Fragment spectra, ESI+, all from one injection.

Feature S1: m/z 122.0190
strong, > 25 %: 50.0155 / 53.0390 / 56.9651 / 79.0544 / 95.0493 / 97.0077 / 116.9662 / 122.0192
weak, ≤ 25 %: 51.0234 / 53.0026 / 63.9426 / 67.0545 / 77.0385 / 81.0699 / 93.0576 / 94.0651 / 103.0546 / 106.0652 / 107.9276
Small ions: 77.0385 C6H5+, 51.0234 C4H3+. tR 140 s.

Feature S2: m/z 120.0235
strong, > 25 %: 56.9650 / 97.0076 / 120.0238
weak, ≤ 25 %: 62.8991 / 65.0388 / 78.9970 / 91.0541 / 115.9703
No annotation. tR 140 s.

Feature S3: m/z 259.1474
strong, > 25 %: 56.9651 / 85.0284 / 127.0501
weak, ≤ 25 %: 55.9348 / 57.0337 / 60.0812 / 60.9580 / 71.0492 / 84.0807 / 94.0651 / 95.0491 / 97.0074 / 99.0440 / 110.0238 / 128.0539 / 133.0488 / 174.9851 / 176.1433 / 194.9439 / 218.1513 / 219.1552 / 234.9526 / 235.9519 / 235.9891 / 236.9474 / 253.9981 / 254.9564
Small ions: 127.0501 C5H7N2O2+, 99.0440 C5H7O2+, 94.0651 C6H8N+, 85.0284 C4H5O2+, 84.0807 C5H10N+. Commonly read as 85.0284 (the acylcarnitine marker), though other structures fit. Candidate ion formulas, none certain: C12H23N2O2S+ (score 0.10, explains 47%). tR 140 s.

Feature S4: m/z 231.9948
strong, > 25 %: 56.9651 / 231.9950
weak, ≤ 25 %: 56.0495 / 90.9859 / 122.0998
Likely inorganic or metal-containing ion. (p = 0.65). tR 140 s.

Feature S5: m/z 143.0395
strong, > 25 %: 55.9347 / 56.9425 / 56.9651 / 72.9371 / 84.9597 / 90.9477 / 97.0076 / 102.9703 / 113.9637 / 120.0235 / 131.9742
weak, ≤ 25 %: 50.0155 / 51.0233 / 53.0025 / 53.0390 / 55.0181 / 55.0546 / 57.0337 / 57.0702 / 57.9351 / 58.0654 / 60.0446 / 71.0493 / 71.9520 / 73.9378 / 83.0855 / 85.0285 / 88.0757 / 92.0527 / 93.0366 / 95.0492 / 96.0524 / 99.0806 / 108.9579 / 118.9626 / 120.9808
Small ions: 95.0492 C6H7O+. tR 141 s.

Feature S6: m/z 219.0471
strong, > 25 %: 85.0284 [C4H5O2+]
weak, ≤ 25 %: 50.0155 / 51.0233 [C4H3+] / 53.0389 [C4H5+] / 56.9651 / 57.0338 [C3H5O+] / 58.0654 / 60.0811 / 86.0318 / 95.0491 [C6H7O+] / 105.0449 / 141.0003 [C6H5O2S+] / 159.0652 / 219.0473 [C12H11O2S+ precursor]
[M+H]+ of C12H10O2S, probably Diphenylsulfone, O=S(=O)(c1ccccc1)c1ccccc1. Likely class: Benzene and substituted derivatives. This scan alone may not settle the call. (p = 0.87). tR 142 s.
Structure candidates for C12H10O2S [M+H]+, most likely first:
- 0.87 Diphenylsulfone, O=S(=O)(c1ccccc1)c1ccccc1
- 0.13 other

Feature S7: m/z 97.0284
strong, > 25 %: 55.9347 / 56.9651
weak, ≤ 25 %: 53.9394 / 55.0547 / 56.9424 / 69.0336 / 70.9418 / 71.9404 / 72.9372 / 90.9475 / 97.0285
Likely inorganic or metal-containing ion. (p = 0.80). tR 142 s.

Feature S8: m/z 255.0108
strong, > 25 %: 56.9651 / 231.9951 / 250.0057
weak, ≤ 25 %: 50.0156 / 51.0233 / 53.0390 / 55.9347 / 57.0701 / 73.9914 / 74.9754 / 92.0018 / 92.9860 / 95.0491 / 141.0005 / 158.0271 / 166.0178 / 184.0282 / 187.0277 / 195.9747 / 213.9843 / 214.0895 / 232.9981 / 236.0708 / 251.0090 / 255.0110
Small ions: 51.0233 C4H3+. tR 143 s.

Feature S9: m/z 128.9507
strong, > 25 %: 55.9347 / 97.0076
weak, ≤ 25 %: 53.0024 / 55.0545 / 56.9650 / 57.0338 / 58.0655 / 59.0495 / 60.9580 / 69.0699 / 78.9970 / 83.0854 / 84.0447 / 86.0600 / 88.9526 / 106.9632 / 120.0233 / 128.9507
Reads as iron adduct ion (FeC2H3NO2+). (p = 0.97). tR 144 s.

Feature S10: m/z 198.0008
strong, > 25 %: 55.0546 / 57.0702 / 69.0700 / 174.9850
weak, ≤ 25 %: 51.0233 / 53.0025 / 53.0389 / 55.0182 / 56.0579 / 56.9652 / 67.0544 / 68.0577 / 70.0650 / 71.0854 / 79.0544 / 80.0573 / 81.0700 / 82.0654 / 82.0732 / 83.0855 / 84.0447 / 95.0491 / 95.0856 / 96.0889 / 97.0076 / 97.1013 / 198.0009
No annotation. tR 144 s.

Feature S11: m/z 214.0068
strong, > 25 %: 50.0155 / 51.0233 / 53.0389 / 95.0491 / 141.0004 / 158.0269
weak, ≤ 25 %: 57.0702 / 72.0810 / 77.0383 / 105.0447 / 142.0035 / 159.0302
Not annotated. tR 145 s.

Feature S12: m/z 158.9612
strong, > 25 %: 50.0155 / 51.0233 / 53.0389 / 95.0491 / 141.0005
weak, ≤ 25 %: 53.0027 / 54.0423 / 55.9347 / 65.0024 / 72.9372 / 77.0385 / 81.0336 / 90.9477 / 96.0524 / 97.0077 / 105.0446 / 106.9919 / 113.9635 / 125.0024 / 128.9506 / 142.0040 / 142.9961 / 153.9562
Reads as iron adduct ion (FeC3H5NO3+). This scan alone may not settle the call. (p = 0.95). tR 146 s.

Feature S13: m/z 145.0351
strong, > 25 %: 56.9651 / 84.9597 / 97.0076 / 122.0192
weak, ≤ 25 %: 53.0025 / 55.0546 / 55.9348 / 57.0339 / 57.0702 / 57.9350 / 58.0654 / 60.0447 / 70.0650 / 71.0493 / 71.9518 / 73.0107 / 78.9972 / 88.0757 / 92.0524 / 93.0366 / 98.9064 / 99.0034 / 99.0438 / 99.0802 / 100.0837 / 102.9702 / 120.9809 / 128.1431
Unassigned. tR 146 s.

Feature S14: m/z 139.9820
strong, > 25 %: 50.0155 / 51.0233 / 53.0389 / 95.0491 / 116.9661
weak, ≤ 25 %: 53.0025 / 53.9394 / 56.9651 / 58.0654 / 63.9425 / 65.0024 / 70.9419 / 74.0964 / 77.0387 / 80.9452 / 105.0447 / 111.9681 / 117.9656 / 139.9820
Unassigned. tR 147 s.

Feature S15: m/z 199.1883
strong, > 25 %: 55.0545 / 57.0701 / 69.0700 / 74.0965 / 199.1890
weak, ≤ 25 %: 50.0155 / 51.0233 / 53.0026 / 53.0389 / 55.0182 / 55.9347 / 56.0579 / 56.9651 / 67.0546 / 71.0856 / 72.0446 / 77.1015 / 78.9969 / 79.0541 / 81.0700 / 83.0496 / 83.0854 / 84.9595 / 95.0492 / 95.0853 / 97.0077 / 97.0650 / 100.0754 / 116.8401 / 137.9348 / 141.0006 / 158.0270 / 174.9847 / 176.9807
Small ions: 74.0965 C4H12N+. tR 147 s.

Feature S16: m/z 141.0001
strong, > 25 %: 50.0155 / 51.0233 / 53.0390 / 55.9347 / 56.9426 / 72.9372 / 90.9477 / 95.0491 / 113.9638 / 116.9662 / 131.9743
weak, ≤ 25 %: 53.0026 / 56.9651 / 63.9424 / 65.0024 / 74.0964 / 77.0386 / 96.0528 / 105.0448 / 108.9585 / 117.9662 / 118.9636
Ion formula C6H5O2S+; adduct and structure open. Some main peaks are unassigned, so the spectrum may be mixed. tR 149 s.

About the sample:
Sample origin: Homo sapiens
Mass spectrometer: Q Exactive
Study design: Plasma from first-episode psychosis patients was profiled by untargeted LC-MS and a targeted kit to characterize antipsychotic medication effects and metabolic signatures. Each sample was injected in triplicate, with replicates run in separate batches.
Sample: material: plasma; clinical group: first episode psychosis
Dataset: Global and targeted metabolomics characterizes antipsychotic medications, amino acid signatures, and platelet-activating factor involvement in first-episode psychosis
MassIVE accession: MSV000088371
